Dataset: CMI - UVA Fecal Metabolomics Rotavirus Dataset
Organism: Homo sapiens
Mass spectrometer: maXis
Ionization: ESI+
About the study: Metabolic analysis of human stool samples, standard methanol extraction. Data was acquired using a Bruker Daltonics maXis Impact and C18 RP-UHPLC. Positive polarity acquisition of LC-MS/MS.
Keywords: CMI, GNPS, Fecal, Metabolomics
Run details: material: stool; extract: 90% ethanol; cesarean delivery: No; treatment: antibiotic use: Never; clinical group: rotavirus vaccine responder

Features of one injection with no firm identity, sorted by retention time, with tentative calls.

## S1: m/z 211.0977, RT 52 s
[149.0611:10000] [C9H9O2+ (piece *CCOC(=O)c1ccccc1)]
[105.0331:3623] [C7H5O+ benzoyl]
[77.0373:1115]
[150.0654:851]
[116.0747:728]
[190.0435:542]
[95.0501:449] [C6H7O+]
[168.1019:433]
[106.0375:426]
[151.0673:426]
[135.1701:371]
[144.9606:356]
[78.0431:333]
[167.0723:317]
[201.0436:317]
[162.0477:310]
Likely 2-(2-Hydroxyethoxy)ethyl benzoate, O=C(OCCOCCO)c1ccccc1 (C11H14O4, [M+H]+). A better scan would help confirm this.
Structure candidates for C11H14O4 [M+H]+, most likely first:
- 2-(2-Hydroxyethoxy)ethyl benzoate, O=C(OCCOCCO)c1ccccc1 0.77
- something else 0.23

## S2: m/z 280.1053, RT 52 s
[280.1052:10000] [C11H14N5O4+ (precursor)]
[136.0629:6401] [C5H6N5+]
[176.0944:1328] [C8H10N5+]
[116.9627:825]
[177.0960:739]
[148.0563:685]
[211.0095:621]
[149.0240:610] [C8H5O3+]
[218.1068:600]
[236.1186:600]
[120.0380:589]
[234.0921:578]
[133.0669:535]
[262.0811:535]
[111.0318:525]
[128.9863:525]
[233.0441:525]
[87.0488:514]
[169.0424:493]
[104.0974:450]
[261.0645:450]
[197.0280:428]
Tentative composition C11H14N5O4+.
Structure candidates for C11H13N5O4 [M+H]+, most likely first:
- decoyinine, C=C1OC(CO)(n2cnc3c(N)ncnc32)C(O)C1O 0.10
- something else 0.90

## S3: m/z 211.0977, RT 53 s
[149.0600:10000] [C9H9O2+ (piece *CCOC(=O)c1ccccc1)]
[105.0329:4102] [C7H5O+ benzoyl]
[150.0564:1013]
[77.0372:575]
[136.0742:462]
[168.9574:462]
[121.0503:438] [C4H9O4+ loss of C7H6]
[108.0907:389]
[116.0692:389]
[195.1263:381]
[98.0620:365]
[113.0802:356]
[79.0533:349]
[162.0127:349]
[103.0527:340]
[181.0267:340]
[167.0888:316]
[167.1394:316]
[77.0627:308]
[113.0565:308]
Likely 2-(2-Hydroxyethoxy)ethyl benzoate, O=C(OCCOCCO)c1ccccc1 (C11H14O4, [M+H]+). A better scan would help confirm this.
Structure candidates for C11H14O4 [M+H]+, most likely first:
- 2-(2-Hydroxyethoxy)ethyl benzoate, O=C(OCCOCCO)c1ccccc1 0.77
- something else 0.23

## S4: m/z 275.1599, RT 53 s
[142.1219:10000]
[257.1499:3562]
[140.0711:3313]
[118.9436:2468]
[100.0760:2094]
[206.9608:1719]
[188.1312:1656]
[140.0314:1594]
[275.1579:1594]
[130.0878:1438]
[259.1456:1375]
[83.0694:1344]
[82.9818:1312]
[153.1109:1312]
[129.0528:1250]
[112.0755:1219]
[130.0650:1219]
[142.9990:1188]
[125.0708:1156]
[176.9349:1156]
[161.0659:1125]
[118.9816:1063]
Precursor loses H2O to 257.1499.

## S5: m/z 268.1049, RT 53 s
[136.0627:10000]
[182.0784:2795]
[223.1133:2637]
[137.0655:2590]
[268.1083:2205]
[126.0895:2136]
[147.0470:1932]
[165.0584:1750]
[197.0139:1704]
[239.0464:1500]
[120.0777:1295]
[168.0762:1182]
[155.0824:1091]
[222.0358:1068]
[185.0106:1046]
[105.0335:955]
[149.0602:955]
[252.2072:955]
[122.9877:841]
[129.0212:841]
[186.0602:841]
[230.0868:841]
Tentative composition C10H14N5O4+.

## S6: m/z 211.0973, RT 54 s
[149.0609:10000] [C9H9O2+ (piece *CCOC(=O)c1ccccc1)]
[105.0346:3877] [C7H5O+ benzoyl]
[150.0600:1460]
[139.0015:510]
[128.9900:453]
[145.9604:389]
[84.9603:383]
[106.0372:351]
[126.9987:338]
[100.0444:332]
[99.0040:312]
[98.0641:306]
Likely 2-(2-Hydroxyethoxy)ethyl benzoate, O=C(OCCOCCO)c1ccccc1 (C11H14O4, [M+H]+). Class: Benzene and substituted derivatives. A better scan would help confirm this.
Structure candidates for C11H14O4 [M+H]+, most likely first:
- 2-(2-Hydroxyethoxy)ethyl benzoate, O=C(OCCOCCO)c1ccccc1 0.77
- something else 0.23

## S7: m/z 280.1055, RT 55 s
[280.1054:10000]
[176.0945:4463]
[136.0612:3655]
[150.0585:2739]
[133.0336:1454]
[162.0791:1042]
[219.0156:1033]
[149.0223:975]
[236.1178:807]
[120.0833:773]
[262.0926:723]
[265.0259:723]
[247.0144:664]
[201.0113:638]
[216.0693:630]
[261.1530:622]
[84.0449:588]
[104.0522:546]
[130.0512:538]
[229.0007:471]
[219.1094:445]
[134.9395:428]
Ion C11H14N5O4+, likely [M+H]+ of C11H13N5O4; structure open.

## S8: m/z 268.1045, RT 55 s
[136.0614:10000]
[120.0814:4773] [C8H10N+]
[182.0787:2159]
[126.0909:1144]
[220.9340:1015]
[165.0562:994]
[188.1385:994]
[193.0024:929]
[122.0622:907]
[136.1779:842]
[140.0732:842]
[118.9448:778]
[137.0672:778]
[119.0347:756] [C4H7O4+]
[138.0669:734] [C6H8N3O+]
[148.9932:734]
[195.0155:734]
[160.9956:691]
[172.9400:691]
[258.1444:691]
[182.0458:670]
[144.9600:626]
Ion C10H14N5O4+, likely [M+H]+ of C10H13N5O4; structure open.
Structure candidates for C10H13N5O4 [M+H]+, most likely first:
- Adenosine, Nc1ncnc2c1ncn2C1OC(CO)C(O)C1O 0.10
- 2-(hydroxymethyl)-5-(2-imino-1H-purin-9-yl)oxolane-3,4-diol, N=c1nc2c(c[nH]1)ncn2C1OC(CO)C(O)C1O 0.05
- something else 0.85

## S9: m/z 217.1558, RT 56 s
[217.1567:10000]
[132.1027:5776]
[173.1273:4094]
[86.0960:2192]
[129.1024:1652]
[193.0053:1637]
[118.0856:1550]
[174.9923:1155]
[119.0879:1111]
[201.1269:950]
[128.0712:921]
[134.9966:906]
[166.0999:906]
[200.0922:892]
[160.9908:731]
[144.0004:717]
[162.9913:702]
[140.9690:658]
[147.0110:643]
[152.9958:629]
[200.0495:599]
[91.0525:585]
Ion formula C10H21N2O3+; adduct and structure open. A better scan would help confirm this.

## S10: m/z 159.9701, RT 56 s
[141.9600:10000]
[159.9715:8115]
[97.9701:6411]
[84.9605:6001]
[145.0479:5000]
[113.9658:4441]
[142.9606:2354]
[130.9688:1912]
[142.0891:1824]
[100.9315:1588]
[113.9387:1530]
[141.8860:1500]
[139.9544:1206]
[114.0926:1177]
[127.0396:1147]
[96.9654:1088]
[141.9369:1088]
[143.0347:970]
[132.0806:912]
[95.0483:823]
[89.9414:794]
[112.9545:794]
Tentative composition C4H2NO4S+.

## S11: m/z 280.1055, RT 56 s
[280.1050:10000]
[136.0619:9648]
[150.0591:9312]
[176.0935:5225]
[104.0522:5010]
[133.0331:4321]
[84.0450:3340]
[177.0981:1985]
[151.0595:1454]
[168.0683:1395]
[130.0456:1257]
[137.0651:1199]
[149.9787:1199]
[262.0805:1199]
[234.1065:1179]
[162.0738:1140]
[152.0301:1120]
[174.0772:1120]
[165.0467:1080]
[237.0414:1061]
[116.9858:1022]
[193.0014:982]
Tentative composition C11H14N5O4+.

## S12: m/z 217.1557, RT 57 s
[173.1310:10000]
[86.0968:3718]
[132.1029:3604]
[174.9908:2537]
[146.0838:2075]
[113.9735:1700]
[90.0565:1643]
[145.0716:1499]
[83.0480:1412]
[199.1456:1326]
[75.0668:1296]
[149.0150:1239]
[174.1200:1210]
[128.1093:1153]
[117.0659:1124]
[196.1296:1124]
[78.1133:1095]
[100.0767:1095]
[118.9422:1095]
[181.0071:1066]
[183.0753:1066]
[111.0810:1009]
Precursor loses H2O to 199.1456. Small ions: 132.1029 C6H14NO2+, 117.0659 C4H9N2O2+, 111.0810 C7H11O+, 100.0767 C5H10NO+, 86.0968 C5H12N+. Often a marker: 86.0968 (leucine or isoleucine immonium); isomers are possible.

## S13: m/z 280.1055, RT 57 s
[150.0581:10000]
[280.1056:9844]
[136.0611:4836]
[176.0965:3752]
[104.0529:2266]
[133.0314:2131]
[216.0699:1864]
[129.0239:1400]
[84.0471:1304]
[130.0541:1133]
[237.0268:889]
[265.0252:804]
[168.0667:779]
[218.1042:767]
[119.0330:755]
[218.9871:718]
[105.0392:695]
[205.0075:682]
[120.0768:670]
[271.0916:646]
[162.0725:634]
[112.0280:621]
Tentative composition C11H14N5O4+. A better scan would help confirm this. Much of the strong signal is not assigned to this ion.

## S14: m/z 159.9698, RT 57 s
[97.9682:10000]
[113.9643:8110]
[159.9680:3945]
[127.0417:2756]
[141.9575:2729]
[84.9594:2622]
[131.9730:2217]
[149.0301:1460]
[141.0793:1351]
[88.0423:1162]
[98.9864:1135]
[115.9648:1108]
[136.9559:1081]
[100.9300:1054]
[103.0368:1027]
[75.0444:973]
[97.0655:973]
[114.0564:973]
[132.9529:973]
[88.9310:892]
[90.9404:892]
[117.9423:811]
Reads as inorganic or metal-containing ion.

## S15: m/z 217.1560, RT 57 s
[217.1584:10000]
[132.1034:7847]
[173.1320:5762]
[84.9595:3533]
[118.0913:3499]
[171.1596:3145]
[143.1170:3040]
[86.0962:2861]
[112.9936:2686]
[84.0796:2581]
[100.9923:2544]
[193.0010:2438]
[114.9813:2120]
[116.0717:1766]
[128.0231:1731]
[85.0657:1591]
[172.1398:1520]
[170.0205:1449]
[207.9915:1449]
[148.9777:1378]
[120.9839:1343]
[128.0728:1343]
Small ions: 116.0717 C5H10NO2+, 86.0962 C5H12N+, 85.0657 C5H9O+. Often a marker: 86.0962 (leucine or isoleucine immonium); isomers are possible.

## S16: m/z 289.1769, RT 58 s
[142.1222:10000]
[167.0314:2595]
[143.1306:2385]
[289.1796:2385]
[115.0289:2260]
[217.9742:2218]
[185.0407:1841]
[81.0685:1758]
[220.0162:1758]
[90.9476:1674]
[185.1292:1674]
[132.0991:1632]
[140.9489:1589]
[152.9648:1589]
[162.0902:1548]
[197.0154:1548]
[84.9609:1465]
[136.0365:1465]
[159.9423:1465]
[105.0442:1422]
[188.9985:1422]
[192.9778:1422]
No confident match or formula.

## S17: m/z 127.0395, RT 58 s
[127.0396:10000] [C6H7O3+ (precursor)]
[109.0288:7661] [C6H5O2+ loss of H2O]
[84.9613:3228]
[83.0492:1428] [C5H7O+ loss of CO2]
[110.0302:616]
[97.9926:591]
[98.0573:505]
[99.0033:406]
[81.0328:345]
[102.9696:320]
Ion formula C6H7O3+; adduct and structure open. A better scan would help confirm this.

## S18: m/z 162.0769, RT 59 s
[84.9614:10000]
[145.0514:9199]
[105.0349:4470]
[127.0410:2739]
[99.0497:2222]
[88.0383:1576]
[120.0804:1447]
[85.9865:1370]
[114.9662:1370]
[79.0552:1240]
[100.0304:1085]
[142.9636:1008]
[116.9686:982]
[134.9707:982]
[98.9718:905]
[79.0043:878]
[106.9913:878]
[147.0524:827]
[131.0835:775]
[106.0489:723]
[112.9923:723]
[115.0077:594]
Tentative composition C6H12NO4+. A better scan would help confirm this. Much of the strong signal is not assigned to this ion.

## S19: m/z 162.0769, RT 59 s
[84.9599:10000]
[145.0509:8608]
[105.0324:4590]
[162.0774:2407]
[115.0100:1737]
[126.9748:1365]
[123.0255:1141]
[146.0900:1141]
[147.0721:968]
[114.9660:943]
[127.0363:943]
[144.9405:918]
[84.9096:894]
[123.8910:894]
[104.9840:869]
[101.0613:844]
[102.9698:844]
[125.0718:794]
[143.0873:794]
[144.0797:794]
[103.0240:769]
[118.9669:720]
Tentative composition C6H12NO4+. A better scan would help confirm this. Much of the strong signal is not assigned to this ion.

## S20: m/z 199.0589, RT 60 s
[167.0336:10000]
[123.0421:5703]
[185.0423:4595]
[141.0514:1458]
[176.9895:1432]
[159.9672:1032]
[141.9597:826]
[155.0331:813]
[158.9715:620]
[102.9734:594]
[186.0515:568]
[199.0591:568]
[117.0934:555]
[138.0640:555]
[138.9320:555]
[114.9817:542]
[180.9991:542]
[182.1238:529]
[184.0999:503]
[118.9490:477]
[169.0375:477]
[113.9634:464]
Ion formula C7H12NaO5+; adduct and structure open. A better scan would help confirm this.

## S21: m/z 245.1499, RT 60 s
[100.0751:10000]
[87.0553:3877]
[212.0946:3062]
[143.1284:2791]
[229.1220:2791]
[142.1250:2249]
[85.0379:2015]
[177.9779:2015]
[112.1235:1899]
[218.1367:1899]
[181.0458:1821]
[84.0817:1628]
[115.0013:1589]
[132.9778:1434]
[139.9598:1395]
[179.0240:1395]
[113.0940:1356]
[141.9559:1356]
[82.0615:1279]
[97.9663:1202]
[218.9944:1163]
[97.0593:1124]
Ion formula C11H21N2O4+; adduct and structure open. A better scan would help confirm this.

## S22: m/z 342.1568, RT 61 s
[120.0813:10000]
[166.0886:5376]
[163.0776:1658]
[132.1014:1096]
[121.0842:875]
[105.0352:593]
[103.0516:462]
[237.0240:452]
[325.2373:442]
[127.0404:412] [C6H7O3+]
[165.0134:412]
[326.0180:412]
[193.9877:402]
[86.0945:372]
[149.0586:362]
[197.0214:362]
[145.8960:342]
[164.9820:342]
[209.0367:342]
[284.8411:342]
[248.9321:332]
[253.0720:332]
Tentative composition C16H24NO7+. The call may need more than this one scan.
